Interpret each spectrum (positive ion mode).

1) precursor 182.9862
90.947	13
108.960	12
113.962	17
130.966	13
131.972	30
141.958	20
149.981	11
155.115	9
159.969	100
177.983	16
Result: Likely inorganic or metal-containing ion. This scan alone may not settle the call. Estimated probability 0.78. tR 91 s.

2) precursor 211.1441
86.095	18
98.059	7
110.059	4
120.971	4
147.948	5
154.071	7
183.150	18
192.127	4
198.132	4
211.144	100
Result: Likely formula C11H18N2O2 ([M+H]+, ion C11H19N2O2+). Estimated probability 0.71. tR 92 s.
Peaks: 86.095 C5H12N+ | 98.059 C5H8NO+ | 110.059 C6H8NO+ | 183.150 C10H19N2O+ (loss of CO) | 211.144 C11H19N2O2+ precursor
Structure candidates for C11H18N2O2 [M+H]+, most likely first: Cyclo(proline-leucine), CC(C)CC1NC(=O)C2CCCN2C1=O 32% | CCCCC1NC(=O)C2CCCN2C1=O 5% | none of these 63%

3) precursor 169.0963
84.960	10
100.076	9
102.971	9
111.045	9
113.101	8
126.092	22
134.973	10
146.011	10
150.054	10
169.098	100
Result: Likely Hexamethylene diisocyanate, O=C=NCCCCCCN=C=O (C8H12N2O2, [M+H]+). tR 93 s.

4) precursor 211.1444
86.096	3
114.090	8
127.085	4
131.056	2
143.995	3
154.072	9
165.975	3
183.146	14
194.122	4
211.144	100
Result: Best ion formula, uncertain: C11H19N2O2+. tR 94 s.

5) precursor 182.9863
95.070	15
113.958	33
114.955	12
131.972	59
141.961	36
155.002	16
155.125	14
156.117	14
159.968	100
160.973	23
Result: Likely inorganic or metal-containing ion. This scan alone may not settle the call. Estimated probability 0.76. tR 95 s.

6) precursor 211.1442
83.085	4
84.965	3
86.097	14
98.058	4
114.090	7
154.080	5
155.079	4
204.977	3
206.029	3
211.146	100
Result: Best ion formula, uncertain: C11H19N2O2+. tR 97 s.

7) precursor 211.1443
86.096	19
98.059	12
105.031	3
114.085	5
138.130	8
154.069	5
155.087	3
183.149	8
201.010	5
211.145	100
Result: Best ion formula, uncertain: C11H19N2O2+. tR 99 s.

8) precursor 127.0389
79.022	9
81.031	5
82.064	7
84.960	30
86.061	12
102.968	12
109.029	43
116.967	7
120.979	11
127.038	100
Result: Ion formula C6H7O3+; adduct and structure open. This scan alone may not settle the call. tR 100 s.

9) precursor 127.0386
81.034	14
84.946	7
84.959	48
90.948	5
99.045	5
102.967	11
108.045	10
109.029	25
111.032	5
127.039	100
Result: Ion formula C6H7O3+; adduct and structure open. tR 101 s.

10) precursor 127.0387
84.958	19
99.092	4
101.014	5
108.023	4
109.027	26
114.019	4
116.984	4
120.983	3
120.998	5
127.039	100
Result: Best ion formula, uncertain: C6H7O3+. tR 102 s.

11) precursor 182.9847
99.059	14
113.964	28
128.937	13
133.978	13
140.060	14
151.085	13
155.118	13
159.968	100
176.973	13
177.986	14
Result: Likely inorganic or metal-containing ion. This scan alone may not settle the call. Estimated probability 0.78. tR 103 s.

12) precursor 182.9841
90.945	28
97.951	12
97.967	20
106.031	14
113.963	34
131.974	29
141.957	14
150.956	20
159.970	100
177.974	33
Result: Likely inorganic or metal-containing ion. This scan alone may not settle the call. Estimated probability 0.78. tR 104 s.

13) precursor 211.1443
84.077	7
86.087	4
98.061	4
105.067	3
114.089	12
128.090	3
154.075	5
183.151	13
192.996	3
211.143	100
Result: Best ion formula, uncertain: C11H19N2O2+. tR 107 s.

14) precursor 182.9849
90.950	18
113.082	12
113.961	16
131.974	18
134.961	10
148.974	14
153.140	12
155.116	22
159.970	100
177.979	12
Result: Likely inorganic or metal-containing ion. This scan alone may not settle the call. Estimated probability 0.78. tR 117 s.

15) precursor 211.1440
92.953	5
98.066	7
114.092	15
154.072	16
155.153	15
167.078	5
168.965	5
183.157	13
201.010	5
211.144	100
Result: [M+H]+ of C11H18N2O2; a weak lead is Cyclo(proline-leucine), CC(C)CC1NC(=O)C2CCCN2C1=O or something close to it. tR 117 s.

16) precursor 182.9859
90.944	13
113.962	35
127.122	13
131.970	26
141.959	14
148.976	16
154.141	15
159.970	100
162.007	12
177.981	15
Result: Likely inorganic or metal-containing ion. This scan alone may not settle the call. Estimated probability 0.78. tR 117 s.

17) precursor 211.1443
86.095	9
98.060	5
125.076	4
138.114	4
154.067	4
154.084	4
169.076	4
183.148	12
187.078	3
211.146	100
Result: Best ion formula, uncertain: C11H19N2O2+. Estimated probability 0.85. tR 118 s.
Peaks: 86.095 C5H12N+ | 98.060 C5H8NO+ | 154.084 C8H12NO2+ (loss of C3H7N) | 183.148 C10H19N2O+ (loss of CO) | 211.146 C11H19N2O2+ precursor
Structure candidates for C11H18N2O2 [M+H]+, most likely first: Cyclo(proline-leucine), CC(C)CC1NC(=O)C2CCCN2C1=O 6% | CCCCC1NC(=O)C2CCCN2C1=O 4% | none of these 90%

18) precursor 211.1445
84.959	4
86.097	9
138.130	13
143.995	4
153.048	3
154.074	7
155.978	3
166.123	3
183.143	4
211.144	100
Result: Best ion formula, uncertain: C11H19N2O2+. tR 122 s.

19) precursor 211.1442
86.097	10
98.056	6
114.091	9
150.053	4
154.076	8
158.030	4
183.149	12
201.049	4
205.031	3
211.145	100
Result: [M+H]+ of C11H18N2O2; a weak lead is Cyclo(proline-leucine), CC(C)CC1NC(=O)C2CCCN2C1=O or something close to it. tR 126 s.

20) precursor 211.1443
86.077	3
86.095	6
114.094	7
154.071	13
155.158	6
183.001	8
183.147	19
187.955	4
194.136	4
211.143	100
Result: [M+H]+ of C11H18N2O2; a weak lead is Cyclo(proline-leucine), CC(C)CC1NC(=O)C2CCCN2C1=O or something close to it. tR 127 s.

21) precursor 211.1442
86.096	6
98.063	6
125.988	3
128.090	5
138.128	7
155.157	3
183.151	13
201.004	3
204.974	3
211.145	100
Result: Best ion formula, uncertain: C11H19N2O2+. tR 128 s.

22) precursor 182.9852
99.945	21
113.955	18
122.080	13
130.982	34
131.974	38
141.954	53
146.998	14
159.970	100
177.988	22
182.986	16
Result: Likely inorganic or metal-containing ion. This scan alone may not settle the call. Estimated probability 0.78. tR 131 s.

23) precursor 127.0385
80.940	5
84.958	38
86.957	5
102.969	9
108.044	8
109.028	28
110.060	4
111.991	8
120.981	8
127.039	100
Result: Best ion formula, uncertain: C6H7O3+. This scan alone may not settle the call. tR 133 s.

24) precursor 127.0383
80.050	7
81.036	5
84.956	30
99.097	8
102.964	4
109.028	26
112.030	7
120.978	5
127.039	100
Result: Best ion formula, uncertain: C6H7O3+. tR 134 s.

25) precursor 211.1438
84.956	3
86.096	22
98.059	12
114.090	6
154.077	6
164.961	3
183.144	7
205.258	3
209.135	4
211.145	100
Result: Best ion formula, uncertain: C11H19N2O2+. tR 141 s.

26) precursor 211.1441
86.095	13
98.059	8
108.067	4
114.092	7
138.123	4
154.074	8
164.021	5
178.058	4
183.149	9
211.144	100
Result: [M+H]+ of C11H18N2O2; a weak lead is Cyclo(proline-leucine), CC(C)CC1NC(=O)C2CCCN2C1=O or something close to it. Estimated probability 0.56. tR 142 s.
Peaks: 86.095 C5H12N+ | 98.059 C5H8NO+ | 114.092 C6H12NO+ (loss of C5H7NO) | 183.149 C10H19N2O+ (loss of CO) | 211.144 C11H19N2O2+ precursor
Structure candidates for C11H18N2O2 [M+H]+, most likely first: Cyclo(proline-leucine), CC(C)CC1NC(=O)C2CCCN2C1=O 56% | none of these 44%

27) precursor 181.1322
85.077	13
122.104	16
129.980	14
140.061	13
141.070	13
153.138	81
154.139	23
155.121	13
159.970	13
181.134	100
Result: Losses from the precursor: CO to 153.138. Formula: undetermined. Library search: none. tR 145 s.

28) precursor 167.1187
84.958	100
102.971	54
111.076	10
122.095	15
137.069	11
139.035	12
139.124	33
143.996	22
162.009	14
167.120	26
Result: Best ion formula, uncertain: C9H15N2O+. This scan alone may not settle the call. Some main peaks are unassigned, so the spectrum may be mixed. tR 146 s.

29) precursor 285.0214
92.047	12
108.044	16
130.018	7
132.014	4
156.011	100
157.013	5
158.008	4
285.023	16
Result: Likely Sulfachloropyridazine, Nc1ccc(S(=O)(=O)Nc2ccc(Cl)nn2)cc1 (C10H9ClN4O2S, [M+H]+). Estimated probability 0.89. tR 148 s.
Peaks: 108.044 C6H6NO+ | 156.011 C6H6NO2S+ (piece *S(=O)(=O)c1ccc(N)cc1) | 285.023 C10H10ClN4O2S+ precursor
Structure candidates for C10H9ClN4O2S [M+H]+, most likely first: Sulfachloropyridazine, Nc1ccc(S(=O)(=O)Nc2ccc(Cl)nn2)cc1 89% | Sulfaclozine, Nc1ccc(S(=O)(=O)Nc2cncc(Cl)n2)cc1 4% | none of these 7%

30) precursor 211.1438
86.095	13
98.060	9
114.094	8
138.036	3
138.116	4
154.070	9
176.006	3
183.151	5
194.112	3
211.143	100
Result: [M+H]+ of C11H18N2O2; a weak lead is Cyclo(proline-leucine), CC(C)CC1NC(=O)C2CCCN2C1=O or something close to it. tR 157 s.

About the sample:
MS platform: maXis 4G
Study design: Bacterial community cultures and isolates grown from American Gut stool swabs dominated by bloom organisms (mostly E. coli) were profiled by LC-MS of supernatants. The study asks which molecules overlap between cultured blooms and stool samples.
Run type: blank
Data set: AMG Bloom Attack
Tags: bacteria, cultures, bloom
Accession: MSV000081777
